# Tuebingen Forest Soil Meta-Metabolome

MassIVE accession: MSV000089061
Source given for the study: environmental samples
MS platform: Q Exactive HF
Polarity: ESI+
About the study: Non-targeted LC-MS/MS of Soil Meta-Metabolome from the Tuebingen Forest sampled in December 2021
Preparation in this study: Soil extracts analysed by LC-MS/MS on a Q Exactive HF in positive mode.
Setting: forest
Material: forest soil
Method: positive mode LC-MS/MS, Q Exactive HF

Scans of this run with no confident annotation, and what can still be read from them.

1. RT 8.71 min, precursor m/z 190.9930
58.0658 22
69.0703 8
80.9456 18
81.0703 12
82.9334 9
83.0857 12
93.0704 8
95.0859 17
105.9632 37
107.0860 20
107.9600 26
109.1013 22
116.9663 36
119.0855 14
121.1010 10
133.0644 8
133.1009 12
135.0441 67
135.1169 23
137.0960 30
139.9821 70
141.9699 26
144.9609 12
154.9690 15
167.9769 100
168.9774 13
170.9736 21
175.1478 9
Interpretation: Reads as inorganic or metal-containing ion. (p = 0.80)

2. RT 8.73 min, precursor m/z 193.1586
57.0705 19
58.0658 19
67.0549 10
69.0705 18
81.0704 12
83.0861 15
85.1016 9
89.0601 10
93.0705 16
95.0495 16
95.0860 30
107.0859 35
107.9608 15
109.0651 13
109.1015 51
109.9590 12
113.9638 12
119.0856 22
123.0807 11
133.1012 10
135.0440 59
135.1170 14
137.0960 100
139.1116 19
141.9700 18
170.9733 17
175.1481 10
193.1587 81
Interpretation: Likely formula C13H20O ([M+H]+, ion C13H21O+). (p = 0.80).
Assigned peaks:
57.0705 C4H9+ (C9H12O lost)
67.0549 C5H7+ (C8H14O lost)
69.0705 C5H9+ (C8H12O lost)
81.0704 C6H9+ (C7H12O lost)
83.0861 C6H11+ (C7H10O lost)
85.1016 C6H13+ (C7H8O lost)
93.0705 C7H9+ (C6H12O lost)
95.0495 C6H7O+ (C7H14 lost)
95.0860 C7H11+ (C6H10O lost)
107.0859 C8H11+ (C5H10O lost)
109.0651 C7H9O+ (C6H12 lost)
109.1015 C8H13+ (C5H8O lost)
119.0856 C9H11+ (C4H10O lost)
123.0807 C8H11O+ (C5H10 lost)
133.1012 C10H13+ (C3H8O lost)
135.1170 C10H15+ (C3H6O lost)
137.0960 C9H13O+ (C4H8 lost)
139.1116 C9H15O+ (C4H6 lost)
175.1481 C13H19+ (H2O lost)
193.1587 C13H21O+ (precursor)

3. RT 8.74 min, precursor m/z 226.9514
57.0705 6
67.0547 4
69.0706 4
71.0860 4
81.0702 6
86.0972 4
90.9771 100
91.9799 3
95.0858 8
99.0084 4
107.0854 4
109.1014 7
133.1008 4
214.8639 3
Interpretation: Reads as salt cluster ion (C3H3O6Na4+). (p = 0.97)

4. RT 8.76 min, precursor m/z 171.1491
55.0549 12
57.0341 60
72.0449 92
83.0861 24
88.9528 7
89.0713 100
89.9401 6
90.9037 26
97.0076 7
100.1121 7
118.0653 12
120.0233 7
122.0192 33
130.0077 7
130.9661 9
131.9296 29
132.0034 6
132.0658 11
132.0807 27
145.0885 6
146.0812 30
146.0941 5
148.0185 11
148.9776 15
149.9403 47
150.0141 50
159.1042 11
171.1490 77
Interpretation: Likely formula C9H18N2O ([M+H]+, ion C9H19N2O+).

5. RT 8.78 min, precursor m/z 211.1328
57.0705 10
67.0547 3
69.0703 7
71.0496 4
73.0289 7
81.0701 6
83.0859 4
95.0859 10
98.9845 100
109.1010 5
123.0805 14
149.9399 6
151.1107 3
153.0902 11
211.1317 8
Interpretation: Ion formula C12H19O3+; adduct and structure open. Much of the strong signal is not assigned to this ion.

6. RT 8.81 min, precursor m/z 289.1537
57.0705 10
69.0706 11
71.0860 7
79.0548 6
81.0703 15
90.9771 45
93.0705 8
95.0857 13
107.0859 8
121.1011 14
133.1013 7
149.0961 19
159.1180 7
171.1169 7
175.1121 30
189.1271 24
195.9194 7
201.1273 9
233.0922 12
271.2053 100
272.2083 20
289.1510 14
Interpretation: Ion formula C12H27NaO4P+; adduct and structure open. This ion alone may not settle the call. Much of the strong signal is not assigned to this ion.

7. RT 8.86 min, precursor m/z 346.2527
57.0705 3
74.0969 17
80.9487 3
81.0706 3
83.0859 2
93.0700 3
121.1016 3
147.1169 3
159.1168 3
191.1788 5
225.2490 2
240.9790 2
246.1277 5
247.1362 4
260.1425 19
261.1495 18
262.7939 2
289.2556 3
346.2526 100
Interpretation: Best ion formula, uncertain: C25H32N+.

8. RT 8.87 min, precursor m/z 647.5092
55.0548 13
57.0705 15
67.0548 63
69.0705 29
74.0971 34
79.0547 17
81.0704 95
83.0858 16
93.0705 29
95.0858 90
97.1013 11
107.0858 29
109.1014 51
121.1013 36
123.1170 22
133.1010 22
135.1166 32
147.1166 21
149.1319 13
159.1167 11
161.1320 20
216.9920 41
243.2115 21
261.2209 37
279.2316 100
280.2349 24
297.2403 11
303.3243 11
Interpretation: By mass alone: 133.1010 C10H13+, 123.1170 C9H15+, 121.1013 C9H13+, 109.1014 C8H13+, 107.0858 C8H11+, 97.1013 C7H13+, 95.0858 C7H11+, 93.0705 C7H9+, 83.0858 C6H11+, 81.0704 C6H9+, 79.0547 C6H7+, 74.0971 C4H12N+, 69.0705 C5H9+, 67.0548 C5H7+, 57.0705 C4H9+, 55.0548 C4H7+. Formula: undetermined. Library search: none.

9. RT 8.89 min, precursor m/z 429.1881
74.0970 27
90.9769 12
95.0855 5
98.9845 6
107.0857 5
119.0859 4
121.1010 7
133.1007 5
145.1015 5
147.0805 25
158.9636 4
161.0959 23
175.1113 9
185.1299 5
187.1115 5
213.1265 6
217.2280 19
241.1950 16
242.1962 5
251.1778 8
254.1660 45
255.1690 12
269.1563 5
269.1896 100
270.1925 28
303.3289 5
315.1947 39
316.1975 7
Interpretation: Best ion formula, uncertain: C22H30NaO7+. This ion alone may not settle the call.

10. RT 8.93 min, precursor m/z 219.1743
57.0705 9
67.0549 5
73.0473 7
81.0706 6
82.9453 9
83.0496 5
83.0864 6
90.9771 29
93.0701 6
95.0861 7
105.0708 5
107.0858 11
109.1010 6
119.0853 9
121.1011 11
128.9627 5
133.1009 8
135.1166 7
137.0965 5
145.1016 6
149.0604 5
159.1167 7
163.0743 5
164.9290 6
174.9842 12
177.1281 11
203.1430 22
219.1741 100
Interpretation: Ion formula C15H23O+; adduct and structure open. (p = 1.00).
Assigned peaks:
57.0705 C4H9+ (C11H14O lost)
67.0549 C5H7+ (C10H16O lost)
81.0706 C6H9+ (C9H14O lost)
83.0496 C5H7O+ (C10H16 lost)
83.0864 C6H11+ (C9H12O lost)
93.0701 C7H9+ (C8H14O lost)
95.0861 C7H11+ (C8H12O lost)
105.0708 C8H9+ (C7H14O lost)
107.0858 C8H11+ (C7H12O lost)
109.1010 C8H13+ (C7H10O lost)
119.0853 C9H11+ (C6H12O lost)
121.1011 C9H13+ (C6H10O lost)
133.1009 C10H13+ (C5H10O lost)
135.1166 C10H15+ (C5H8O lost)
137.0965 C9H13O+ (C6H10 lost)
145.1016 C11H13+ (C4H10O lost)
159.1167 C12H15+ (C3H8O lost)
177.1281 C12H17O+ (C3H6 lost)
203.1430 C14H19O+ (CH4 lost)
219.1741 C15H23O+ (precursor)

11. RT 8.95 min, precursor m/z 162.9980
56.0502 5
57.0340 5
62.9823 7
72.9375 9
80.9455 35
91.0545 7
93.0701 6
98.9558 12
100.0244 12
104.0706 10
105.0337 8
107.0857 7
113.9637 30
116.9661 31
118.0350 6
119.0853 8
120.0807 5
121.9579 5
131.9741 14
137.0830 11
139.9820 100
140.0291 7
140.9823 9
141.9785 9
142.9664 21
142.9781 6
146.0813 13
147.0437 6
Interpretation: Reads as inorganic or metal-containing ion. (p = 0.80)

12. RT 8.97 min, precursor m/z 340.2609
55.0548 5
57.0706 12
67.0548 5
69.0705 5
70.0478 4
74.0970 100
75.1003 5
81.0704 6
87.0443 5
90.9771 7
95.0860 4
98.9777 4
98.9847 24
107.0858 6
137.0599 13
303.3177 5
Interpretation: By mass alone: 107.0858 C8H11+, 81.0704 C6H9+, 74.0970 C4H12N+, 69.0705 C5H9+, 67.0548 C5H7+, 55.0548 C4H7+. Formula: undetermined. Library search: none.

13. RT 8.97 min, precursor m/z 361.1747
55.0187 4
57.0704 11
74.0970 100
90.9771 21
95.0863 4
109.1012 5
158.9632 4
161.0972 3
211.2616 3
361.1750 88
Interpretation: By mass alone: 74.0970 C4H12N+, 57.0704 C4H9+. Formula: undetermined. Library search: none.

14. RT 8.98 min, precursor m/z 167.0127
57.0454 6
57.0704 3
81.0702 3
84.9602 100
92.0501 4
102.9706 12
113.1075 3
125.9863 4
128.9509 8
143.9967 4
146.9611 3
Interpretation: Reads as calcium adduct ion (CaC5H7N2O2+). This scan alone may not settle the call. (p = 0.74)

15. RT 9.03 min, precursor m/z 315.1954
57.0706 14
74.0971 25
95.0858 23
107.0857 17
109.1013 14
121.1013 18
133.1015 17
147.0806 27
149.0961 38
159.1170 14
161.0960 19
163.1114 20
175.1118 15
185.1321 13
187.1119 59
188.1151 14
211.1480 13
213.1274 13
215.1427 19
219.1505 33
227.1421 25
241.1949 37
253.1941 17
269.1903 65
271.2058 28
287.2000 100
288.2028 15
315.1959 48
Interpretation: Ion formula C20H27O3+; adduct and structure open. (p = 1.00).
Ranked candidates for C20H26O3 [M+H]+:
7% CC(C)c1ccc2c(c1)C(=O)CC1C(C)(C(=O)O)CCCC21C
6% 12-Oxograndiflorenic acid, C=C1CC23CCC4C(C)(C(=O)O)CCCC4(C)C2=CC(=O)C1C3
4% CC(C)c1ccc2c(c1)C(=O)CC1C(C)(OC=O)CCCC21C
83% none of these
Assigned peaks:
57.0706 C4H9+
95.0858 C7H11+
107.0857 C8H11+
109.1013 C8H13+
121.1013 C9H13+ (C11H14O3 lost)
133.1015 C10H13+ (C10H14O3 lost)
147.0806 C10H11O+ (C10H16O2 lost)
149.0961 C10H13O+ (C10H14O2 lost)
159.1170 C12H15+ (C8H12O3 lost)
161.0960 C11H13O+ (C9H14O2 lost)
163.1114 C11H15O+ (C9H12O2 lost)
175.1118 C12H15O+ (C8H12O2 lost)
185.1321 C14H17+ (C6H10O3 lost)
187.1119 C13H15O+ (C7H12O2 lost)
211.1480 C16H19+ (C4H8O3 lost)
213.1274 C15H17O+ (C5H10O2 lost)
215.1427 C15H19O+ (C5H8O2 lost)
241.1949 C18H25+ (C2H2O3 lost)
269.1903 C19H25O+ (CH2O2 lost)
271.2058 C19H27O+ (CO2 lost)
315.1959 C20H27O3+ (precursor)

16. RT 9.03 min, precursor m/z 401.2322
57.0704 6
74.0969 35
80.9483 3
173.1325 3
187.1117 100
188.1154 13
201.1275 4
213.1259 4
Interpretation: Ion formula C24H33O5+; adduct and structure open. This scan alone may not settle the call. (p = 0.98).
Assigned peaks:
57.0704 C4H9+
187.1117 C13H15O+
201.1275 C14H17O+

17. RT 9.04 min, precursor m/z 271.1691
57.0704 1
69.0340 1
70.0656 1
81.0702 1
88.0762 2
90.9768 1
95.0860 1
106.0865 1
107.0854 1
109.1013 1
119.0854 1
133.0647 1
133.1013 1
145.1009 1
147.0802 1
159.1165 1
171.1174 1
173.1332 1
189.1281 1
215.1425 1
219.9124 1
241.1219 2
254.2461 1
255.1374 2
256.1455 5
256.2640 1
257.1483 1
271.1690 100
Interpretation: By mass alone: 173.1332 C13H17+, 171.1174 C13H15+, 133.1013 C10H13+, 133.0647 C9H9O+, 119.0854 C9H11+, 109.1013 C8H13+, 107.0854 C8H11+, 106.0865 C4H12NO2+, 95.0860 C7H11+, 81.0702 C6H9+, 70.0656 C4H8N+, 69.0340 C4H5O+, 57.0704 C4H9+. Possible markers: 70.0656 (proline immonium). Formula: undetermined. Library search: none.

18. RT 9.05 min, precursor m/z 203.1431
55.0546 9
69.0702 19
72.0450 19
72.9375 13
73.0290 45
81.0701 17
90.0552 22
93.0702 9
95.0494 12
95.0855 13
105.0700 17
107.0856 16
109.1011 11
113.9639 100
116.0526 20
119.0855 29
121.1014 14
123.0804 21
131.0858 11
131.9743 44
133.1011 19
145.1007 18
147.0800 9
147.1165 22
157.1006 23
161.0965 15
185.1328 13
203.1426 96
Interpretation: Ion formula C14H19O+; adduct and structure open. (p = 0.94).
Assigned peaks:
55.0546 C4H7+ (C10H12O lost)
69.0702 C5H9+ (C9H10O lost)
81.0701 C6H9+ (C8H10O lost)
93.0702 C7H9+ (C7H10O lost)
95.0494 C6H7O+ (C8H12 lost)
95.0855 C7H11+ (C7H8O lost)
105.0700 C8H9+ (C6H10O lost)
107.0856 C8H11+ (C6H8O lost)
109.1011 C8H13+ (C6H6O lost)
119.0855 C9H11+ (C5H8O lost)
121.1014 C9H13+ (C5H6O lost)
123.0804 C8H11O+ (C6H8 lost)
131.0858 C10H11+ (C4H8O lost)
133.1011 C10H13+ (C4H6O lost)
145.1007 C11H13+ (C3H6O lost)
147.0800 C10H11O+ (C4H8 lost)
147.1165 C11H15+ (C3H4O lost)
157.1006 C12H13+ (C2H6O lost)
161.0965 C11H13O+ (C3H6 lost)
185.1328 C14H17+ (H2O lost)
203.1426 C14H19O+ (precursor)

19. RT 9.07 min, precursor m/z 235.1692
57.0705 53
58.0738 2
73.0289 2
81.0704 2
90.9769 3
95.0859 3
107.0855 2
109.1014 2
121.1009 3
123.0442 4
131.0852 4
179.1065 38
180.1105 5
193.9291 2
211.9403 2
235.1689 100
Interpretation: Likely 3,5-Ditert-butyl-4-hydroxybenzaldehyde, CC(C)(C)c1cc(C=O)cc(C(C)(C)C)c1O (C15H22O2, [M+H]+). (p = 0.84).
Ranked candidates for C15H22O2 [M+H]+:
84% 3,5-Ditert-butyl-4-hydroxybenzaldehyde, CC(C)(C)c1cc(C=O)cc(C(C)(C)C)c1O
6% 3,5-Di-tert-butylsalicylaldehyde, CC(C)(C)c1cc(C=O)c(O)c(C(C)(C)C)c1
10% none of these
Assigned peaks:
57.0705 C4H9+ (C11H14O2 lost)
81.0704 C6H9+ (C9H14O2 lost)
95.0859 C7H11+ (C8H12O2 lost)
107.0855 C8H11+ (C7H12O2 lost)
121.1009 C9H13+ (C6H10O2 lost)
123.0442 C7H7O2+ (C8H16 lost)
131.0852 C10H11+ (C5H12O2 lost)
179.1065 C11H15O2+ (C4H8 lost)
235.1689 C15H23O2+ (precursor)
